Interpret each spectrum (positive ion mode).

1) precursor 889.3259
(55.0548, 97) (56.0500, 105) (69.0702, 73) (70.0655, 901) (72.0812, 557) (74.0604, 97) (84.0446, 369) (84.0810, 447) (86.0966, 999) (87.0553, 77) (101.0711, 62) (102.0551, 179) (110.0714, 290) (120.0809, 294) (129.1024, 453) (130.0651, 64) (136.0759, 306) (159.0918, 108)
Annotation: Low-mass fragments fit 159.0918 C10H11N2+, 136.0759 C8H10NO+, 130.0651 C9H8N+, 129.1024 C6H13N2O+, 120.0809 C8H10N+, 110.0714 C5H8N3+, 102.0551 C4H8NO2+, 101.0711 C4H9N2O+, 87.0553 C3H7N2O+, 86.0966 C5H12N+, 84.0810 C5H10N+, 84.0446 C4H6NO+, 74.0604 C3H8NO+, 72.0812 C4H10N+, 70.0655 C4H8N+, 69.0702 C5H9+, 56.0500 C3H6N+, 55.0548 C4H7+. Commonly read as 136.0759 (tyrosine immonium), 120.0809 (phenylalanine immonium), 110.0714 (histidine immonium), though other structures fit. No confident formula. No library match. Retention time: 4.5 min.

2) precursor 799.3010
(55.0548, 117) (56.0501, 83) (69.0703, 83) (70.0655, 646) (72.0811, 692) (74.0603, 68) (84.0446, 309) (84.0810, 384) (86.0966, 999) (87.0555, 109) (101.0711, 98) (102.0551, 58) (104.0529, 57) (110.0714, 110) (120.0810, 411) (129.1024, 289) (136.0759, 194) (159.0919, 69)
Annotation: Low-mass fragments fit 159.0919 C10H11N2+, 136.0759 C8H10NO+, 129.1024 C6H13N2O+, 120.0810 C8H10N+, 110.0714 C5H8N3+, 102.0551 C4H8NO2+, 101.0711 C4H9N2O+, 87.0555 C3H7N2O+, 86.0966 C5H12N+, 84.0810 C5H10N+, 84.0446 C4H6NO+, 74.0603 C3H8NO+, 72.0811 C4H10N+, 70.0655 C4H8N+, 69.0703 C5H9+, 56.0501 C3H6N+, 55.0548 C4H7+. Commonly read as 136.0759 (tyrosine immonium), 120.0810 (phenylalanine immonium), 86.0966 (leucine or isoleucine immonium), though other structures fit. No confident formula. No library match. Retention time: 4.7 min.

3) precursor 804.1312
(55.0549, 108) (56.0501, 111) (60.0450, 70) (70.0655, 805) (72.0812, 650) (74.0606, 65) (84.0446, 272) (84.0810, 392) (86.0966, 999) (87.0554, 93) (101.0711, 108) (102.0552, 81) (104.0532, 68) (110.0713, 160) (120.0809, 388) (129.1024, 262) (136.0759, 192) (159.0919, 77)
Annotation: Low-mass fragments fit 159.0919 C10H11N2+, 136.0759 C8H10NO+, 129.1024 C6H13N2O+, 120.0809 C8H10N+, 110.0713 C5H8N3+, 102.0552 C4H8NO2+, 101.0711 C4H9N2O+, 87.0554 C3H7N2O+, 86.0966 C5H12N+, 84.0810 C5H10N+, 84.0446 C4H6NO+, 74.0606 C3H8NO+, 72.0812 C4H10N+, 70.0655 C4H8N+, 60.0450 C2H6NO+, 56.0501 C3H6N+, 55.0549 C4H7+. Commonly read as 136.0759 (tyrosine immonium), 120.0809 (phenylalanine immonium), 110.0713 (histidine immonium), though other structures fit. No confident formula. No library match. Retention time: 4.7 min.

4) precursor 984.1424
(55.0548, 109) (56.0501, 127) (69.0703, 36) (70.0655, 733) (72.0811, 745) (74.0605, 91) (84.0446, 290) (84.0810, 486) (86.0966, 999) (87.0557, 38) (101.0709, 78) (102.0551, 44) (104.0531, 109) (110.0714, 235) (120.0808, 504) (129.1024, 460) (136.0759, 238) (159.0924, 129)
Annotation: Low-mass fragments fit 159.0924 C10H11N2+, 136.0759 C8H10NO+, 129.1024 C6H13N2O+, 120.0808 C8H10N+, 110.0714 C5H8N3+, 101.0709 C4H9N2O+, 86.0966 C5H12N+, 84.0810 C5H10N+, 84.0446 C4H6NO+, 74.0605 C3H8NO+, 72.0811 C4H10N+, 70.0655 C4H8N+, 56.0501 C3H6N+, 55.0548 C4H7+. Commonly read as 136.0759 (tyrosine immonium), 120.0808 (phenylalanine immonium), 110.0714 (histidine immonium), though other structures fit. No confident formula. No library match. Retention time: 4.7 min.

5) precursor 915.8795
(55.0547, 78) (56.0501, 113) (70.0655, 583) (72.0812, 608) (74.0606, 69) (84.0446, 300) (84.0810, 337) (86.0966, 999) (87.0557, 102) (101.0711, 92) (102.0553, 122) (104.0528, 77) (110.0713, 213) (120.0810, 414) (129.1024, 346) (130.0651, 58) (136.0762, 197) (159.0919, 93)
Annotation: Low-mass fragments fit 159.0919 C10H11N2+, 136.0762 C8H10NO+, 130.0651 C9H8N+, 129.1024 C6H13N2O+, 120.0810 C8H10N+, 110.0713 C5H8N3+, 102.0553 C4H8NO2+, 101.0711 C4H9N2O+, 87.0557 C3H7N2O+, 86.0966 C5H12N+, 84.0810 C5H10N+, 84.0446 C4H6NO+, 74.0606 C3H8NO+, 72.0812 C4H10N+, 70.0655 C4H8N+, 56.0501 C3H6N+, 55.0547 C4H7+. Commonly read as 136.0762 (tyrosine immonium), 120.0810 (phenylalanine immonium), 110.0713 (histidine immonium), though other structures fit. No confident formula. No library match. Retention time: 4.8 min.

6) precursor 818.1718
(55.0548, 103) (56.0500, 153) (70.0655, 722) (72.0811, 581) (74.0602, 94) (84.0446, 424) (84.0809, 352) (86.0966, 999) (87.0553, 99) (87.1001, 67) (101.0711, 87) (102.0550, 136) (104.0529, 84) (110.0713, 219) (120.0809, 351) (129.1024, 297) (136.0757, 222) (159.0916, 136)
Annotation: Low-mass fragments fit 159.0916 C10H11N2+, 136.0757 C8H10NO+, 129.1024 C6H13N2O+, 120.0809 C8H10N+, 110.0713 C5H8N3+, 102.0550 C4H8NO2+, 101.0711 C4H9N2O+, 87.0553 C3H7N2O+, 86.0966 C5H12N+, 84.0809 C5H10N+, 84.0446 C4H6NO+, 74.0602 C3H8NO+, 72.0811 C4H10N+, 70.0655 C4H8N+, 56.0500 C3H6N+, 55.0548 C4H7+. Commonly read as 136.0757 (tyrosine immonium), 120.0809 (phenylalanine immonium), 110.0713 (histidine immonium), though other structures fit. No confident formula. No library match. Retention time: 4.9 min.

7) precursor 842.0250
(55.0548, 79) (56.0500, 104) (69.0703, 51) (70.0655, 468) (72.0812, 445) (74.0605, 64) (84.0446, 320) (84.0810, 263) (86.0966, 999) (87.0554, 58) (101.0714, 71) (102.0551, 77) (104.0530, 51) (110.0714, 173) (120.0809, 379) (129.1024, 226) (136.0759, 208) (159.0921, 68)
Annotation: Low-mass fragments fit 159.0921 C10H11N2+, 136.0759 C8H10NO+, 129.1024 C6H13N2O+, 120.0809 C8H10N+, 110.0714 C5H8N3+, 102.0551 C4H8NO2+, 101.0714 C4H9N2O+, 87.0554 C3H7N2O+, 86.0966 C5H12N+, 84.0810 C5H10N+, 84.0446 C4H6NO+, 74.0605 C3H8NO+, 72.0812 C4H10N+, 70.0655 C4H8N+, 69.0703 C5H9+, 56.0500 C3H6N+, 55.0548 C4H7+. Commonly read as 136.0759 (tyrosine immonium), 120.0809 (phenylalanine immonium), 110.0714 (histidine immonium), though other structures fit. No confident formula. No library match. Retention time: 4.9 min.

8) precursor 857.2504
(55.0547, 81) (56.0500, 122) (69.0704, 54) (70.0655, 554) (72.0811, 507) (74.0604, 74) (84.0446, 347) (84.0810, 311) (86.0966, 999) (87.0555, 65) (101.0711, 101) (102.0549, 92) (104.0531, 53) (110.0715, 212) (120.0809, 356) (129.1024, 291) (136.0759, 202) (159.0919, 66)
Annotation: Low-mass fragments fit 159.0919 C10H11N2+, 136.0759 C8H10NO+, 129.1024 C6H13N2O+, 120.0809 C8H10N+, 110.0715 C5H8N3+, 102.0549 C4H8NO2+, 101.0711 C4H9N2O+, 87.0555 C3H7N2O+, 86.0966 C5H12N+, 84.0810 C5H10N+, 84.0446 C4H6NO+, 74.0604 C3H8NO+, 72.0811 C4H10N+, 70.0655 C4H8N+, 69.0704 C5H9+, 56.0500 C3H6N+, 55.0547 C4H7+. Commonly read as 136.0759 (tyrosine immonium), 120.0809 (phenylalanine immonium), 110.0715 (histidine immonium), though other structures fit. No confident formula. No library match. Retention time: 4.9 min.

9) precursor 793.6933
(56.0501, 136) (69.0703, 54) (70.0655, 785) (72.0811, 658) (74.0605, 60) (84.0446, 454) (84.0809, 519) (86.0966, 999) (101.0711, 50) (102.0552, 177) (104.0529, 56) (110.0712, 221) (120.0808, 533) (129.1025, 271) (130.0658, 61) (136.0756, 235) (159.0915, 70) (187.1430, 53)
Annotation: Low-mass fragments fit 159.0915 C10H11N2+, 136.0756 C8H10NO+, 130.0658 C9H8N+, 129.1025 C6H13N2O+, 120.0808 C8H10N+, 110.0712 C5H8N3+, 102.0552 C4H8NO2+, 101.0711 C4H9N2O+, 86.0966 C5H12N+, 84.0809 C5H10N+, 84.0446 C4H6NO+, 74.0605 C3H8NO+, 72.0811 C4H10N+, 70.0655 C4H8N+, 69.0703 C5H9+, 56.0501 C3H6N+. Commonly read as 136.0756 (tyrosine immonium), 120.0808 (phenylalanine immonium), 110.0712 (histidine immonium), though other structures fit. No confident formula. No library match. Retention time: 4.9 min.

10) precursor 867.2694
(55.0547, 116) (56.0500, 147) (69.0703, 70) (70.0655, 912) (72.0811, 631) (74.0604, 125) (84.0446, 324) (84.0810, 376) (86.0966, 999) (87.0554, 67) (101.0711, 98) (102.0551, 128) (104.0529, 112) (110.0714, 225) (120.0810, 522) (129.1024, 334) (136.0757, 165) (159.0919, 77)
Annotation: Low-mass fragments fit 159.0919 C10H11N2+, 136.0757 C8H10NO+, 129.1024 C6H13N2O+, 120.0810 C8H10N+, 110.0714 C5H8N3+, 102.0551 C4H8NO2+, 101.0711 C4H9N2O+, 87.0554 C3H7N2O+, 86.0966 C5H12N+, 84.0810 C5H10N+, 84.0446 C4H6NO+, 74.0604 C3H8NO+, 72.0811 C4H10N+, 70.0655 C4H8N+, 69.0703 C5H9+, 56.0500 C3H6N+, 55.0547 C4H7+. Commonly read as 136.0757 (tyrosine immonium), 120.0810 (phenylalanine immonium), 110.0714 (histidine immonium), though other structures fit. No confident formula. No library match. Retention time: 4.9 min.

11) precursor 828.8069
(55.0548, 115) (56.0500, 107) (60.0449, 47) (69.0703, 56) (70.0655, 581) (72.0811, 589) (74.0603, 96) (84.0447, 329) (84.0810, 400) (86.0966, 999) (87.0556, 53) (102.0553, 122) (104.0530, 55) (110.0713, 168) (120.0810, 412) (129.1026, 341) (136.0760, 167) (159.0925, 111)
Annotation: Low-mass fragments fit 159.0925 C10H11N2+, 136.0760 C8H10NO+, 129.1026 C6H13N2O+, 120.0810 C8H10N+, 110.0713 C5H8N3+, 102.0553 C4H8NO2+, 87.0556 C3H7N2O+, 86.0966 C5H12N+, 84.0810 C5H10N+, 84.0447 C4H6NO+, 74.0603 C3H8NO+, 72.0811 C4H10N+, 70.0655 C4H8N+, 69.0703 C5H9+, 56.0500 C3H6N+, 55.0548 C4H7+. Commonly read as 136.0760 (tyrosine immonium), 120.0810 (phenylalanine immonium), 110.0713 (histidine immonium), though other structures fit. No confident formula. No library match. Retention time: 5.0 min.

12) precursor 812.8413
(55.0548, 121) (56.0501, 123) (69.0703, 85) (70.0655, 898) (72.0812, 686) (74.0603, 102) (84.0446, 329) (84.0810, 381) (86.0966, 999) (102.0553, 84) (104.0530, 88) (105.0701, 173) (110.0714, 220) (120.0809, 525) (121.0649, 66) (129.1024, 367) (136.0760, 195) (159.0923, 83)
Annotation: Low-mass fragments fit 159.0923 C10H11N2+, 136.0760 C8H10NO+, 129.1024 C6H13N2O+, 121.0649 C8H9O+, 120.0809 C8H10N+, 110.0714 C5H8N3+, 105.0701 C8H9+, 102.0553 C4H8NO2+, 86.0966 C5H12N+, 84.0810 C5H10N+, 84.0446 C4H6NO+, 74.0603 C3H8NO+, 72.0812 C4H10N+, 70.0655 C4H8N+, 69.0703 C5H9+, 56.0501 C3H6N+, 55.0548 C4H7+. Commonly read as 136.0760 (tyrosine immonium), 120.0809 (phenylalanine immonium), 110.0714 (histidine immonium), though other structures fit. No confident formula. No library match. Retention time: 5.0 min.

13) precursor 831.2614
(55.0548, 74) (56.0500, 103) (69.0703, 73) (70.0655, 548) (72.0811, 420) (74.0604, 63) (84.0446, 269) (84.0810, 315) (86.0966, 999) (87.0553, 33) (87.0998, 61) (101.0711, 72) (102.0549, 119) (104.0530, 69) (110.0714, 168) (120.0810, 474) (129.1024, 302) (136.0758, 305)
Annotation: Low-mass fragments fit 136.0758 C8H10NO+, 129.1024 C6H13N2O+, 120.0810 C8H10N+, 110.0714 C5H8N3+, 102.0549 C4H8NO2+, 101.0711 C4H9N2O+, 86.0966 C5H12N+, 84.0810 C5H10N+, 84.0446 C4H6NO+, 74.0604 C3H8NO+, 72.0811 C4H10N+, 70.0655 C4H8N+, 69.0703 C5H9+, 56.0500 C3H6N+, 55.0548 C4H7+. Commonly read as 136.0758 (tyrosine immonium), 120.0810 (phenylalanine immonium), 110.0714 (histidine immonium), though other structures fit. No confident formula. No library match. Retention time: 5.1 min.

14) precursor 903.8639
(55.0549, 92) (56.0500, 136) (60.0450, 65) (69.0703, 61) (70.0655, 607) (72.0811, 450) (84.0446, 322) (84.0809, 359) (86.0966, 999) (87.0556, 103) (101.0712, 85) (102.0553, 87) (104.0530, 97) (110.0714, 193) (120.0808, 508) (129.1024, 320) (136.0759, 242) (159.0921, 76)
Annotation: Low-mass fragments fit 159.0921 C10H11N2+, 136.0759 C8H10NO+, 129.1024 C6H13N2O+, 120.0808 C8H10N+, 110.0714 C5H8N3+, 102.0553 C4H8NO2+, 101.0712 C4H9N2O+, 87.0556 C3H7N2O+, 86.0966 C5H12N+, 84.0809 C5H10N+, 84.0446 C4H6NO+, 72.0811 C4H10N+, 70.0655 C4H8N+, 69.0703 C5H9+, 60.0450 C2H6NO+, 56.0500 C3H6N+, 55.0549 C4H7+. Commonly read as 136.0759 (tyrosine immonium), 120.0808 (phenylalanine immonium), 110.0714 (histidine immonium), though other structures fit. No confident formula. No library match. Retention time: 5.1 min.

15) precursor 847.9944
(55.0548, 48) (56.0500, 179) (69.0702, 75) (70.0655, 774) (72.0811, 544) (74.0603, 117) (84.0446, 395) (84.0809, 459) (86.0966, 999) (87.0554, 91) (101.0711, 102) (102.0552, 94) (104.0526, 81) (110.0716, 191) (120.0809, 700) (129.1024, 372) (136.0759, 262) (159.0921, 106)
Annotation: Low-mass fragments fit 159.0921 C10H11N2+, 136.0759 C8H10NO+, 129.1024 C6H13N2O+, 120.0809 C8H10N+, 110.0716 C5H8N3+, 102.0552 C4H8NO2+, 101.0711 C4H9N2O+, 87.0554 C3H7N2O+, 86.0966 C5H12N+, 84.0809 C5H10N+, 84.0446 C4H6NO+, 74.0603 C3H8NO+, 72.0811 C4H10N+, 70.0655 C4H8N+, 69.0702 C5H9+, 56.0500 C3H6N+. Commonly read as 136.0759 (tyrosine immonium), 120.0809 (phenylalanine immonium), 110.0716 (histidine immonium), though other structures fit. No confident formula. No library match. Retention time: 5.1 min.

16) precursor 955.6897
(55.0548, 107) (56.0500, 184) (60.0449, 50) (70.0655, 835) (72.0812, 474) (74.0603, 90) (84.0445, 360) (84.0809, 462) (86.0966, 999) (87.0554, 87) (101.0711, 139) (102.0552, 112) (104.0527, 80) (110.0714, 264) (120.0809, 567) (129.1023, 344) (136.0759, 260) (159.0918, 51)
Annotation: Low-mass fragments fit 159.0918 C10H11N2+, 136.0759 C8H10NO+, 129.1023 C6H13N2O+, 120.0809 C8H10N+, 110.0714 C5H8N3+, 102.0552 C4H8NO2+, 101.0711 C4H9N2O+, 87.0554 C3H7N2O+, 86.0966 C5H12N+, 84.0809 C5H10N+, 84.0445 C4H6NO+, 74.0603 C3H8NO+, 72.0812 C4H10N+, 70.0655 C4H8N+, 60.0449 C2H6NO+, 56.0500 C3H6N+, 55.0548 C4H7+. Commonly read as 136.0759 (tyrosine immonium), 120.0809 (phenylalanine immonium), 110.0714 (histidine immonium), though other structures fit. No confident formula. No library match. Retention time: 5.1 min.

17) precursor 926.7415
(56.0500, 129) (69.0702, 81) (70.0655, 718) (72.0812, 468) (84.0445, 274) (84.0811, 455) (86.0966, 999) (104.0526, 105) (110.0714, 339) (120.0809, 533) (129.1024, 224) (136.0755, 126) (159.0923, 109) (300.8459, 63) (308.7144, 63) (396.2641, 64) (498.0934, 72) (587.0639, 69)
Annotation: Low-mass fragments fit 159.0923 C10H11N2+, 129.1024 C6H13N2O+, 120.0809 C8H10N+, 110.0714 C5H8N3+, 86.0966 C5H12N+, 84.0811 C5H10N+, 84.0445 C4H6NO+, 72.0812 C4H10N+, 70.0655 C4H8N+, 69.0702 C5H9+, 56.0500 C3H6N+. Commonly read as 120.0809 (phenylalanine immonium), 110.0714 (histidine immonium), 86.0966 (leucine or isoleucine immonium), though other structures fit. No confident formula. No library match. Retention time: 5.7 min.
